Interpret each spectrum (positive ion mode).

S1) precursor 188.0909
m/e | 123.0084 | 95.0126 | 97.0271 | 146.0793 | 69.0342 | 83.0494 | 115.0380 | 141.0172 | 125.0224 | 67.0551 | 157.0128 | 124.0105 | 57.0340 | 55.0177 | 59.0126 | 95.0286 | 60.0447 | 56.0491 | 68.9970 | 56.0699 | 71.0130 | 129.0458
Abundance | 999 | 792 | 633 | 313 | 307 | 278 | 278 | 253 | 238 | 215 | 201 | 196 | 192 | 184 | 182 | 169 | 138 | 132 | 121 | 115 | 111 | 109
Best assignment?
Ion formula C8H14NO4+; adduct and structure open. Estimated probability 0.93. It comes off at 2.2 min.
Peak formulas, by exact mass: 55.0177: C3H3O+; 56.0491: C3H6N+; 57.0340: C3H5O+; 59.0126: C2H3O2+; 60.0447: C2H6NO+; 67.0551: C5H7+; 68.9970: C3HO2+; 69.0342: C4H5O+; 71.0130: C3H3O2+; 83.0494: C5H7O+; 95.0126: C5H3O2+ (loss of C3H11NO2); 115.0380: C5H7O3+ (loss of C3H7NO); 125.0224: C6H5O3+ (loss of C2H9NO)

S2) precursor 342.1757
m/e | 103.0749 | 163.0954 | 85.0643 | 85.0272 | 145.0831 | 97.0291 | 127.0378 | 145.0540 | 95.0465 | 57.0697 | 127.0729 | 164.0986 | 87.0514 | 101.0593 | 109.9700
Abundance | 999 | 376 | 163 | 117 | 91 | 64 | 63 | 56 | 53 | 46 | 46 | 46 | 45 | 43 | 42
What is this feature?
No annotation. It comes off at 4.6 min.

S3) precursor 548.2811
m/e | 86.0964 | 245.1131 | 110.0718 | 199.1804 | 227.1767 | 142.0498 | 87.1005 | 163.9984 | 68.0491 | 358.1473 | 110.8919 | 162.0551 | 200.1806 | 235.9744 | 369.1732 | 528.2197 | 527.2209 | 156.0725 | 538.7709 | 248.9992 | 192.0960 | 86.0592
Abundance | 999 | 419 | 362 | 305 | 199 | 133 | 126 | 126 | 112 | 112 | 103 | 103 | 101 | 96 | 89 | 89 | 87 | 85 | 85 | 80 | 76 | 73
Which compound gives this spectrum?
Fragments with one fitting formula: 142.0498 C6H8NO3+, 86.0964 C5H12N+, 68.0491 C4H6N+. Often a marker: 86.0964 (leucine or isoleucine immonium); isomers are possible. It comes off at 4.6 min.

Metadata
Mass spectrometer: Bruker Daltonics maXis series
Study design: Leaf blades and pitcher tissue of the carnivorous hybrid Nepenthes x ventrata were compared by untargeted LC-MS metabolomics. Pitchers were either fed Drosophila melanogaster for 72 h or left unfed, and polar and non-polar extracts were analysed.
Run details: run type: pooled QC; method: concentrated injection, positive mode
Title: MetaboLights MTBLS1783 - GNPS Metabolomics Analysis Reveals Tissue-Specific Metabolite Compositions in Leaf Blade and Traps of Carnivorous Nepenthes Plants.
Accession: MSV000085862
